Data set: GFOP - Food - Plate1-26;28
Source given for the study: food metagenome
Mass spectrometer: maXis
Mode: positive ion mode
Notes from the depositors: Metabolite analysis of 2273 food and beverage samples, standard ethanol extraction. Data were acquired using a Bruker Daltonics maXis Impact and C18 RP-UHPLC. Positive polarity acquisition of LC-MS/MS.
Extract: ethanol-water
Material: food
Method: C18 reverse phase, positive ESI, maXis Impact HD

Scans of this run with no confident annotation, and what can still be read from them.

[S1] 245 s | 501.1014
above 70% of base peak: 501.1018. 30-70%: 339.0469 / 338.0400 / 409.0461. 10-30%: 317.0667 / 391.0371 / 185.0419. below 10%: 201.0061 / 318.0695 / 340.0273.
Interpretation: [M+Na]+ of C22H22O12; probably Isorhamnetin-3-O-glucoside, COc1cc(-c2oc3cc(O)cc(O)c3c(=O)c2OC2OC(CO)C(O)C(O)C2O)ccc1O or a near isomer. Class: Flavonoids. Confidence 0.89.
Possible structures for C22H22O12 [M+Na]+ (probability): Rhamnetin 3-galactoside, COc1cc(O)c2c(=O)c(OC3OC(CO)C(O)C(O)C3O)c(-c3ccc(O)c(O)c3)oc2c1 22% | Isorhamnetin-3-O-glucoside, COc1cc(-c2oc3cc(O)cc(O)c3c(=O)c2OC2OC(CO)C(O)C(O)C2O)ccc1O 20% | not listed 58%
Annotated peaks: m/z 501.1018 C22H22NaO12+ (precursor) | m/z 339.0469 C16H12NaO7+ | m/z 338.0400 C16H11NaO7+• | m/z 317.0667 C16H13O7+ | m/z 185.0419 C6H10NaO5+

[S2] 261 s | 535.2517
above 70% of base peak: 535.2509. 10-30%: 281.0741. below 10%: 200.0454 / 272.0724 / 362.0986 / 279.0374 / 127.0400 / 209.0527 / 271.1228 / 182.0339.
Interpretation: Ion formula C26H40NaO10+; adduct and structure open. Another ion of the same compound would help confirm this.

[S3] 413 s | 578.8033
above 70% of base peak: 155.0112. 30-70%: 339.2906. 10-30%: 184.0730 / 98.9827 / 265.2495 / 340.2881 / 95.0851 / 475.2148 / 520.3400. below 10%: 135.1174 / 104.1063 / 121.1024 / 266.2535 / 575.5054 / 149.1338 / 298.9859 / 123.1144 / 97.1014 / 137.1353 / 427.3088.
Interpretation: Fragments with one fitting formula: 135.1174 C10H15+, 95.0851 C7H11+.

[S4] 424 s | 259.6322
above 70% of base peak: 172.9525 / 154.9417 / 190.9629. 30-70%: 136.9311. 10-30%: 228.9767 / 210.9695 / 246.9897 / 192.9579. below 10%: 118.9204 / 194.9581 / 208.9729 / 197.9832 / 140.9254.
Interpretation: Reads as inorganic or metal-containing ion. Confidence 0.80.

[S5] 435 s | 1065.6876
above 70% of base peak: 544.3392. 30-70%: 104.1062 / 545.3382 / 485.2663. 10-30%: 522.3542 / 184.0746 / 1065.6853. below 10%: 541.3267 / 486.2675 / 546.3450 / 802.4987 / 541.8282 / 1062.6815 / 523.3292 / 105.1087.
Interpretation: Ion formula C52H104N2NaO14P2+; adduct and structure open. Some main peaks are unassigned, so the spectrum may be mixed.

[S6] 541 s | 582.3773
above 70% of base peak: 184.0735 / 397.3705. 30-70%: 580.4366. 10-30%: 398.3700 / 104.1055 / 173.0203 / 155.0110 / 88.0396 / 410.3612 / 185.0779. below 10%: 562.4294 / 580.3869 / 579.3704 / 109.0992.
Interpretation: Ion formula C28H57NO9P+; adduct and structure open. This scan alone may not settle the call.

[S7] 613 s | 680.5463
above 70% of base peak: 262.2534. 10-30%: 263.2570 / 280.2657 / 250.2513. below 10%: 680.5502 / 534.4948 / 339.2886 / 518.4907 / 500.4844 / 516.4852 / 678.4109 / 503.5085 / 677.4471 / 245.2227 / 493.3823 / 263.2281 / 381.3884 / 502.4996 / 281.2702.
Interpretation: A weak lead: HexCer 34:2;O2, C40H75NO8, [M+H-H2O]+. Another ion of the same compound would help confirm this. Confidence 0.55.
Annotated peaks: m/z 680.5502 C40H74NO7+ (precursor) | m/z 500.4844 C34H62NO+ | m/z 339.2886 C21H39O3+ | m/z 262.2534 C18H32N+

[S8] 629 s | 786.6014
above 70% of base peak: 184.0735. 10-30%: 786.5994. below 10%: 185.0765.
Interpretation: Best ion formula, uncertain: C44H85NO8P+. Class: Glycerophospholipids. Confidence 0.86.
Annotated peaks: m/z 786.5994 C44H85NO8P+ (precursor) | m/z 184.0735 C5H15NO4P+

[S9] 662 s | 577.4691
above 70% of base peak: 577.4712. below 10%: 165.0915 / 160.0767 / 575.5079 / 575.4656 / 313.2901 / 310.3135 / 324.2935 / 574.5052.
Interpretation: Best ion formula, uncertain: C36H62N2NaO2+. Another ion of the same compound would help confirm this. Confidence 0.71.
Annotated peaks: m/z 313.2901 C23H37+ | m/z 165.0915 C10H13O2+ | m/z 160.0767 C10H10NO+
